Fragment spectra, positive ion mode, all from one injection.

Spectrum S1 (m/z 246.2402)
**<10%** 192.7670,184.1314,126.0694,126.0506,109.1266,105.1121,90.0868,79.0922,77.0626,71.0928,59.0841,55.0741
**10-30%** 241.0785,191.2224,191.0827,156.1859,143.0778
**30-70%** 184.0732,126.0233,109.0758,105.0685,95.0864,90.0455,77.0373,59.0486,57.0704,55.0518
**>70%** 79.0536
No annotation. RT 26.2 min.

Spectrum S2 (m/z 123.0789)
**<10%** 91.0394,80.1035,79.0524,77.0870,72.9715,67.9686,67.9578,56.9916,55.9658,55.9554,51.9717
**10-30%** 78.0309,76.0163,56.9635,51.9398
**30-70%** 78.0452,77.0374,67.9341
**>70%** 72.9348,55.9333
Ion formula probably C8H11O+. A better scan would help confirm this. Some main peaks are unassigned, so the spectrum may be mixed. RT 26.3 min.

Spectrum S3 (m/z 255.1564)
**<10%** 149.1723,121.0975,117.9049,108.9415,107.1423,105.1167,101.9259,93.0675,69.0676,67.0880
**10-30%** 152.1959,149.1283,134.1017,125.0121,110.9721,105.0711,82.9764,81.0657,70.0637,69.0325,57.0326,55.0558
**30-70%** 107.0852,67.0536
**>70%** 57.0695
Fragments with one fitting formula: 70.0637 C4H8N+, 57.0695 C4H9+, 57.0326 C3H5O+. RT 26.4 min.

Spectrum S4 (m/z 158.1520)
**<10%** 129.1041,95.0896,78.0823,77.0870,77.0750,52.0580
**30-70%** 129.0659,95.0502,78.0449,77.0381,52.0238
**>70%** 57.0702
Ion formula probably C9H20NO+. A better scan would help confirm this. Some main peaks are unassigned, so the spectrum may be mixed. RT 26.5 min.

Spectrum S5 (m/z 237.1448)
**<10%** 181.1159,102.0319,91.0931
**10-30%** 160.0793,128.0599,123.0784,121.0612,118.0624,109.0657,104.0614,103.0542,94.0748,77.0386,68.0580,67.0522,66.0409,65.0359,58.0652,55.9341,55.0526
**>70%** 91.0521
Fragments with one fitting formula: 58.0652 C3H8N+. RT 26.7 min.

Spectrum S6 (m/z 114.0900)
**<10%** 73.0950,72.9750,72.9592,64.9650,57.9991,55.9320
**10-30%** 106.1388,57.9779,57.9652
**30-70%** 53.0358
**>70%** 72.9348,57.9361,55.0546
Likely inorganic or metal-containing ion. RT 26.7 min.

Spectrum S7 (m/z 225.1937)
**<10%** 95.1268,61.0723
**10-30%** 197.1164,171.1110,164.1136,159.0792,141.9981,127.0721,113.0551,100.1101,85.0985,83.0875,77.0361,70.9576,67.0565,57.0329 [C3H5O+],51.0163
**30-70%** 123.0790 [C8H11O+],109.1004 [C8H13+],107.0821,81.0666,61.0397,55.0527 [C4H7+]
**>70%** 95.0839 [C7H11+],57.0696 [C4H9+]
Ion formula probably C13H25N2O+. RT 26.9 min.

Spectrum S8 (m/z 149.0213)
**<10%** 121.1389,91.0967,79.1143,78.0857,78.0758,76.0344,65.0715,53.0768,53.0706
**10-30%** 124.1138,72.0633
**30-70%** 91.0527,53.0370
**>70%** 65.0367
Ion formula probably C8H5O3+. A better scan would help confirm this. Some main peaks are unassigned, so the spectrum may be mixed. RT 27.0 min.

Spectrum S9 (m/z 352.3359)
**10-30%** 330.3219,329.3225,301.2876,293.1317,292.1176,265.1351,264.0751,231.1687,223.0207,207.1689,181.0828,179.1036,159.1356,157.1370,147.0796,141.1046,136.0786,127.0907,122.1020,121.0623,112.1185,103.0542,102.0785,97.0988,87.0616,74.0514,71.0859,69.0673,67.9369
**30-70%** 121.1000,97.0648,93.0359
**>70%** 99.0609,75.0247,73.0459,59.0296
Fragments with one fitting formula: 121.1000 C9H13+, 103.0542 C8H7+, 97.0648 C6H9O+, 71.0859 C5H11+. RT 27.1 min.

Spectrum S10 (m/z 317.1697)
**<10%** 306.1852,306.1609,296.2203,279.2338,199.1112,167.1389,134.1161,126.0850,117.1215,91.1057,88.1169
**10-30%** 131.0826
**30-70%** 306.1118,199.0642,167.1021 [C8H16NaO2+],134.0698,117.0685 [C9H9+],91.0536 [C7H7+]
**>70%** 88.0755
Ion formula probably C17H26NaO4+. A better scan would help confirm this. RT 27.2 min.
Chance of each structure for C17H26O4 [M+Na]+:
- Embelin, CCCCCCCCCCCC1=C(O)C(=O)C=C(O)C1=O, p=23%
- something else, p=77%

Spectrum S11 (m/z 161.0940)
**<10%** 145.1132,145.0972,144.1049,131.0983,128.1077,127.0537 [C10H7+ (loss of CH6O)],105.1121,103.1101,102.0875,78.0820,77.1083,77.0870,77.0748,65.0354,62.9553,57.9671,57.0319 [C3H5O+],53.0705
**10-30%** 57.9325,56.9626
**30-70%** 145.0640 [C10H9O+ (loss of CH4)],131.0477 [C9H7O+ (loss of C2H6)],128.0602 [C10H8+•],115.0517,105.0672,103.0560,102.0461 [C8H6+•],78.0435,77.0374 [C6H5+ (loss of C5H8O)]
**>70%** 53.0383 [C4H5+]
Ion formula probably C11H13O+. RT 27.2 min.

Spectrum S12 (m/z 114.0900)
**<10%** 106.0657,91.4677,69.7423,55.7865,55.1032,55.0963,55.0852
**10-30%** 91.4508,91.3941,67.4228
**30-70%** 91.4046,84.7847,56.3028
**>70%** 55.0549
The ion is C6H12NO+. A better scan would help confirm this. Some main peaks are unassigned, so the spectrum may be mixed. RT 27.2 min.

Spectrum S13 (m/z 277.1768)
**<10%** 235.2052,203.1007,196.9562,163.1283,159.1677,159.1503,145.1515,137.1741,111.1018,69.0881,56.9622
**10-30%** 236.1703,221.0082,216.1445,207.0101,189.0855,175.1094 [C12H15O+],173.0506,171.1155 [C13H15+],163.0752,145.1007 [C11H13+],121.0997 [C9H13+],111.0447,69.0683 [C5H9+]
**30-70%** 235.1646,221.1119,159.1162 [C12H15+],91.0542 [C7H7+]
**>70%** 57.0690 [C4H9+]
Ion formula probably C17H25O3+. A better scan would help confirm this. RT 27.2 min.
Chance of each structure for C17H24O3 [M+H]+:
- Panaquinquecol 2, C=CC(O)C#CC#CC(O)C1OC1CCCCCCC, p=8%
- heptadeca-1,10-dien-4,6-diyne-3,8,9-triol, C=CC(O)C#CC#CC(O)C(O)C=CCCCCCC, p=4%
- something else, p=88%

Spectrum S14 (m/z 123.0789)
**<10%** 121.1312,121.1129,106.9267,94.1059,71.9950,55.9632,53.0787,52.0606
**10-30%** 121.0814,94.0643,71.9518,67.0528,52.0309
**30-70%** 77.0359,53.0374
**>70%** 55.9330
Ion formula probably C8H11O+. A better scan would help confirm this. Some main peaks are unassigned, so the spectrum may be mixed. RT 27.4 min.

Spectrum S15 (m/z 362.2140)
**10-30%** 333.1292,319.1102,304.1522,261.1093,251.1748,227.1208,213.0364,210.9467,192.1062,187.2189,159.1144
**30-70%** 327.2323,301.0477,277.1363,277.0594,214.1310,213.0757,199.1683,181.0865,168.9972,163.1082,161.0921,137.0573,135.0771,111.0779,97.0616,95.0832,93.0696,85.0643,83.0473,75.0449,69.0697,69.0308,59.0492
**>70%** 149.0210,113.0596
Ion formula probably C17H32NO7+. The call may need more than this one scan. Some main peaks are unassigned, so the spectrum may be mixed. RT 27.6 min.

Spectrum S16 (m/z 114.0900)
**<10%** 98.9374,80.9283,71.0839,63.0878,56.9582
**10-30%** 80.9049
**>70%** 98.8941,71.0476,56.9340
Ion formula probably C6H12NO+. Some main peaks are unassigned, so the spectrum may be mixed. RT 27.9 min.

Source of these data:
MS platform: 6520 Quadrupole Time-of-Flight LC/MS
Sample metadata: run type: blank
Data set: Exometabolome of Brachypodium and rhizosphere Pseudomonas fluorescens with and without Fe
